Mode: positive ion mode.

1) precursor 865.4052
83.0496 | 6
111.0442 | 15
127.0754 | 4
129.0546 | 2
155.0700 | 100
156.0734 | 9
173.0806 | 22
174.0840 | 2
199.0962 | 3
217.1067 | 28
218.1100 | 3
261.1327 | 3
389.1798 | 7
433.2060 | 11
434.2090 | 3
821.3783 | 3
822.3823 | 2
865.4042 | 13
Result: C40H65O20+; most likely C40H64O20 as [M+H]+. No structure assigned. Confidence 0.81. It comes off at 328 s.
Peak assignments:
- m/z 865.4042 precursor
- m/z 433.2060 C20H33O10+
- m/z 389.1798 C18H29O9+
- m/z 217.1067 C10H17O5+
- m/z 173.0806 C8H13O4+
- m/z 111.0442 C6H7O2+
- m/z 83.0496 C5H7O+
Ranked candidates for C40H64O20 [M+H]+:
- O=C1CCCCC(=O)OCCOCCOC(=O)CCCCC(=O)OCCOCCOC(=O)CCCCC(=O)OCCOCCOC(=O)CCCCC(=O)OCCOCCO1 (in silico) (20%)
- other (80%)

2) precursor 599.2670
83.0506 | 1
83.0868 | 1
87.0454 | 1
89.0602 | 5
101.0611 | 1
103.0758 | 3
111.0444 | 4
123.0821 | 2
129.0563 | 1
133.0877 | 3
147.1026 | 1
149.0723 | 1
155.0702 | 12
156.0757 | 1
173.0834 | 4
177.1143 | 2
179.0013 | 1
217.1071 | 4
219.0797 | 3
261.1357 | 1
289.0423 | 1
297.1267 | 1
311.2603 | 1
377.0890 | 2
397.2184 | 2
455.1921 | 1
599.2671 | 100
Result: Low-mass fragments fit 111.0444 C6H7O2+, 103.0758 C5H11O2+, 89.0602 C4H9O2+. Often a marker: 89.0602 (polyethylene glycol unit); isomers are possible. No formula scored well. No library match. It comes off at 336 s.

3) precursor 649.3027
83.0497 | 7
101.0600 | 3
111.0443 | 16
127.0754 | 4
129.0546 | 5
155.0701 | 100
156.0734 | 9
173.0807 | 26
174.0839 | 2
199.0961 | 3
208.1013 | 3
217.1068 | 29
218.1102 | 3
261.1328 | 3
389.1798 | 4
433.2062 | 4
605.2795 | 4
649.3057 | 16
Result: Ion formula probably C30H49O15+. Confidence 0.66. It comes off at 329 s.
Peak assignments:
- m/z 649.3057 precursor
- m/z 605.2795 C28H45O14+ (C2H4O lost)
- m/z 433.2062 C20H33O10+
- m/z 389.1798 C18H29O9+
- m/z 217.1068 C10H17O5+
- m/z 173.0807 C8H13O4+
- m/z 129.0546 C6H9O3+
- m/z 127.0754 C7H11O2+
- m/z 111.0443 C6H7O2+
- m/z 83.0497 C5H7O+
Ranked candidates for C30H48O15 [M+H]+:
- O=C1CCCCC(=O)OCCOCCOC(=O)CCCCC(=O)OCCOCCOC(=O)CCCCC(=O)OCCOCCO1 (in silico) (22%)
- other (78%)

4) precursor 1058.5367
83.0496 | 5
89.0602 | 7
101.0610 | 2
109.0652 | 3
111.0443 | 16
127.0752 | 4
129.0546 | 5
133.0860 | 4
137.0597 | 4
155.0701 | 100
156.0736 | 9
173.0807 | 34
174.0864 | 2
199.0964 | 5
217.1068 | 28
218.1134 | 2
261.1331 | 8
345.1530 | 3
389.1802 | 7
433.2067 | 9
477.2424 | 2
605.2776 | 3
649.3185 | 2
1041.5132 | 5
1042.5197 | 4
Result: Ion formula probably C48H84NO24+. Confidence 0.53. It comes off at 332 s.
Peak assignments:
- m/z 1041.5132 C48H81O24+ (NH3 lost)
- m/z 433.2067 C20H33O10+
- m/z 389.1802 C18H29O9+
- m/z 261.1331 C12H21O6+
- m/z 217.1068 C10H17O5+
- m/z 199.0964 C10H15O4+
- m/z 173.0807 C8H13O4+
- m/z 137.0597 C8H9O2+
- m/z 129.0546 C6H9O3+
- m/z 111.0443 C6H7O2+
- m/z 89.0602 C4H9O2+
- m/z 83.0496 C5H7O+

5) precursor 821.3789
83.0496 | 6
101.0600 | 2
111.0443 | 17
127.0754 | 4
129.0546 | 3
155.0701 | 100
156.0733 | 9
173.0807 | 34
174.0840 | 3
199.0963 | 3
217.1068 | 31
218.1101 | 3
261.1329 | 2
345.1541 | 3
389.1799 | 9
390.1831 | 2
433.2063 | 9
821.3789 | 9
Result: Ion formula probably C38H61O19+. Confidence 0.58. It comes off at 328 s.
Peak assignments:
- m/z 821.3789 precursor
- m/z 433.2063 C20H33O10+
- m/z 389.1799 C18H29O9+
- m/z 217.1068 C10H17O5+
- m/z 173.0807 C8H13O4+
- m/z 127.0754 C7H11O2+
- m/z 111.0443 C6H7O2+
- m/z 83.0496 C5H7O+
Ranked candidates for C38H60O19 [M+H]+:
- O=C1CCCCC(=O)OCCOCCOC(=O)CCCCC(=O)OCCOC(=O)CCCCC(=O)OCCOCCOC(=O)CCCCC(=O)OCCOCCO1 (in silico) (18%)
- other (82%)

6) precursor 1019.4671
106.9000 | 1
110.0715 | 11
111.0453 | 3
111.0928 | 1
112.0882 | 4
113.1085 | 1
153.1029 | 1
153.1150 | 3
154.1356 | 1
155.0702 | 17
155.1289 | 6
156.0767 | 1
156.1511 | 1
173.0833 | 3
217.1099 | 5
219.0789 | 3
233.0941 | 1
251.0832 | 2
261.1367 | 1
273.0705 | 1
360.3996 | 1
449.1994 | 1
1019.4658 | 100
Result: Low-mass fragments fit 156.0767 C6H10N3O2+, 155.1289 C7H15N4+, 113.1085 C6H13N2+, 111.0928 C6H11N2+. No formula scored well. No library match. It comes off at 333 s.

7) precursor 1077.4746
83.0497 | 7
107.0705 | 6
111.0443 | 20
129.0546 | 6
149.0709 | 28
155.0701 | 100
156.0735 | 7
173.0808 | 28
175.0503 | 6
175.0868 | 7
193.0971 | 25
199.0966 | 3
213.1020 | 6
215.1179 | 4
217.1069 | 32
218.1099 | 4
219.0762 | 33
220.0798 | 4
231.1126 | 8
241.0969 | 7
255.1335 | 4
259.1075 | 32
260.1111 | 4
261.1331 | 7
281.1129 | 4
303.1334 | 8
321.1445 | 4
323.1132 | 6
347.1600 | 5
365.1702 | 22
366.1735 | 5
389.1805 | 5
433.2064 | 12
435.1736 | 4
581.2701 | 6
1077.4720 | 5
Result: Low-mass fragments fit 107.0705 C4H11O3+, 83.0497 C5H7O+. No formula scored well. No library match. It comes off at 337 s.

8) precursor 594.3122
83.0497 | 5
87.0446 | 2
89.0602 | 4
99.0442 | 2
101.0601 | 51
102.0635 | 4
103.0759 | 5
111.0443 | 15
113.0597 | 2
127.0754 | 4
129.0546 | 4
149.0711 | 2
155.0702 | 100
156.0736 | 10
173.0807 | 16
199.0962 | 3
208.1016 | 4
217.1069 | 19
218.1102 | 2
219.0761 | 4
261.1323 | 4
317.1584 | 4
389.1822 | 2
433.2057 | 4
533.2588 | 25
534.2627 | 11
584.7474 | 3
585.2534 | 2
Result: Low-mass fragments fit 101.0601 C5H9O2+, 83.0497 C5H7O+. No formula scored well. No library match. It comes off at 337 s.

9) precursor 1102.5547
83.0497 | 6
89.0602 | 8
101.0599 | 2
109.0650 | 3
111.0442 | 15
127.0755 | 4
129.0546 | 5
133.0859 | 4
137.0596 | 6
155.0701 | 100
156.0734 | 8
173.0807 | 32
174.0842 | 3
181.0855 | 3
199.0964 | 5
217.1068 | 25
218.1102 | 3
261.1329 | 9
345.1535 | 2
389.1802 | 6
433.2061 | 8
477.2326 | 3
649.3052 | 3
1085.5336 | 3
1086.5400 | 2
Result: Low-mass fragments fit 89.0602 C4H9O2+, 83.0497 C5H7O+. No formula scored well. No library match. It comes off at 331 s.

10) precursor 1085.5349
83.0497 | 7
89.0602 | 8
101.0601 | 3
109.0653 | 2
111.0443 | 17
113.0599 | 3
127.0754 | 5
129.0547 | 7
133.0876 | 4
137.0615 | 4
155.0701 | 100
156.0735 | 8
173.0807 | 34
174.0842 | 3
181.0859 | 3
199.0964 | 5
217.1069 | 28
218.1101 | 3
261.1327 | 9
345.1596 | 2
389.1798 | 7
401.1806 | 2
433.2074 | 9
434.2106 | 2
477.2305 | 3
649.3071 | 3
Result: Low-mass fragments fit 89.0602 C4H9O2+, 83.0497 C5H7O+. No formula scored well. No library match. It comes off at 331 s.

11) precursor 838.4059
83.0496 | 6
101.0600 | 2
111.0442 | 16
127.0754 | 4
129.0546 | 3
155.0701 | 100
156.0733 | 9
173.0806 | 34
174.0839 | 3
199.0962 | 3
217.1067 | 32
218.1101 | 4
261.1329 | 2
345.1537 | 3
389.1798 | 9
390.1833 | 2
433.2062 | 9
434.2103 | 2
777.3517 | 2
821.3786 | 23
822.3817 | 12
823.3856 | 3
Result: C38H64NO19+; most likely C38H60O19 as [M+NH4]+. No structure assigned. Confidence 0.89. It comes off at 328 s.
Peak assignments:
- m/z 822.3817 C37H60NO19+ (CH4 lost)
- m/z 821.3786 C38H61O19+ (NH3 lost)
- m/z 433.2062 C20H33O10+
- m/z 389.1798 C18H29O9+
- m/z 217.1067 C10H17O5+
- m/z 173.0806 C8H13O4+
- m/z 127.0754 C7H11O2+
- m/z 111.0442 C6H7O2+
- m/z 83.0496 C5H7O+

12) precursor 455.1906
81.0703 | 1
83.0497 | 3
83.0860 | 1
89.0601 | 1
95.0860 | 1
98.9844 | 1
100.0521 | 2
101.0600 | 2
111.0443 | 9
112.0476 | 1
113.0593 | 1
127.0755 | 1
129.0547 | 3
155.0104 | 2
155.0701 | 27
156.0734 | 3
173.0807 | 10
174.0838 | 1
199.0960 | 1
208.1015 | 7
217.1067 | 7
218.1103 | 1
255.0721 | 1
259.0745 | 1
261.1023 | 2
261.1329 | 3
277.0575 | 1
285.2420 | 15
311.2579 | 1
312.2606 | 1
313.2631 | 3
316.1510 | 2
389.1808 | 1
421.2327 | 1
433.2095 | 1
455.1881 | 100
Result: Tentatively Lactone G (AA-DEG), O=C1CCCCC(=O)OCCOCCO1 (C10H16O5, [2M+Na]+). This ion alone may not settle the call. Confidence 0.56. It comes off at 333 s.
Peak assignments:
- m/z 455.1881 precursor
- m/z 217.1067 C10H17O5+
- m/z 199.0960 C10H15O4+
- m/z 173.0807 C8H13O4+
- m/z 129.0547 C6H9O3+
- m/z 127.0755 C7H11O2+
- m/z 111.0443 C6H7O2+
- m/z 101.0600 C5H9O2+
- m/z 95.0860 C7H11+
- m/z 83.0860 C6H11+
- m/z 83.0497 C5H7O+

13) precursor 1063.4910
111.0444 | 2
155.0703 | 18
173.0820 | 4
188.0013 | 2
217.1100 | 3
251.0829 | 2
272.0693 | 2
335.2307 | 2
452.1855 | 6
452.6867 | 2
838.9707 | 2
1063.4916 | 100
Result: Ion formula probably C48H80NaO24+. This ion alone may not settle the call. Confidence 0.69. It comes off at 333 s.
Peak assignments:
- m/z 1063.4916 precursor
- m/z 272.0693 C15H12O5+•
- m/z 173.0820 C8H13O4+
- m/z 111.0444 C6H7O2+

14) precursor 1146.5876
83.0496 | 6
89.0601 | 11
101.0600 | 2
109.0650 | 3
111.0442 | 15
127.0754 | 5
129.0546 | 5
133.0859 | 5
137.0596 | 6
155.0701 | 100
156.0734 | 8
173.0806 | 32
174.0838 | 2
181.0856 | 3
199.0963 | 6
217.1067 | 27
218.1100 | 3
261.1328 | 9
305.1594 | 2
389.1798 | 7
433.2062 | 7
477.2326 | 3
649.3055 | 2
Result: C52H92NO26+; most likely C26H44O13 as [2M+NH4]+. No structure assigned. Likely class: Carboxylic acids and derivatives. This ion alone may not settle the call. Confidence 0.79. It comes off at 329 s.
Peak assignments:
- m/z 433.2062 C20H33O10+
- m/z 389.1798 C18H29O9+
- m/z 261.1328 C12H21O6+
- m/z 217.1067 C10H17O5+
- m/z 199.0963 C10H15O4+
- m/z 173.0806 C8H13O4+
- m/z 137.0596 C8H9O2+
- m/z 129.0546 C6H9O3+
- m/z 127.0754 C7H11O2+
- m/z 111.0442 C6H7O2+
- m/z 89.0601 C4H9O2+
- m/z 83.0496 C5H7O+

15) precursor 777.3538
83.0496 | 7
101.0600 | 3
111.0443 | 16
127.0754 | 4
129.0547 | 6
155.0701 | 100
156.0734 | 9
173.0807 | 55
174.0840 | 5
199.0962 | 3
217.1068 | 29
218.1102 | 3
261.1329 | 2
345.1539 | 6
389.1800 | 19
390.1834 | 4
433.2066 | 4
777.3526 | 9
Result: Tentatively 1,4,7,14,17-pentaoxacyclotricosane-8,13,18,23-tetrone, O=C1CCCCC(=O)OCCOC(=O)CCCCC(=O)OCCOCCO1 (C18H28O9, [2M+H]+). Likely class: Carboxylic acids and derivatives. This ion alone may not settle the call. Confidence 0.51. It comes off at 330 s.
Peak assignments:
- m/z 777.3526 precursor
- m/z 433.2066 C20H33O10+
- m/z 389.1800 C18H29O9+
- m/z 345.1539 C16H25O8+
- m/z 217.1068 C10H17O5+
- m/z 173.0807 C8H13O4+
- m/z 129.0547 C6H9O3+
- m/z 111.0443 C6H7O2+
- m/z 83.0496 C5H7O+

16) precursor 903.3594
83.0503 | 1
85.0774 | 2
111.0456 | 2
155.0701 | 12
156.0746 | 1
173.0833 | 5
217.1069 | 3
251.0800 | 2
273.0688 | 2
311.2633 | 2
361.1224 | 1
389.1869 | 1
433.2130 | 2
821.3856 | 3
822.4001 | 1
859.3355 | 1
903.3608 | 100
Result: C40H64KO20+; most likely C40H64O20 as [M+K]+. No structure assigned. This ion alone may not settle the call. Confidence 0.75. It comes off at 332 s.
Peak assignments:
- m/z 903.3608 precursor
- m/z 859.3355 C38H60KO19+ (C2H4O lost)
- m/z 821.3856 C38H61O19+ (C2H3KO lost)
- m/z 433.2130 C26H34KO3+
- m/z 389.1869 C24H30KO2+
- m/z 273.0688 C17H14KO+
- m/z 217.1069 C10H17O5+

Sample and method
Sample origin: Homo sapiens
Acquired on: Q Exactive
Preparation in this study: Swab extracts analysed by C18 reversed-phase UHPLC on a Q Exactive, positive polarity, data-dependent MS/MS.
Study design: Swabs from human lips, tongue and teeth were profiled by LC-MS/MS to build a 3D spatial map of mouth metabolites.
Method: C18 RP-UHPLC, Q Exactive, positive mode
Material: mouth swab
Study: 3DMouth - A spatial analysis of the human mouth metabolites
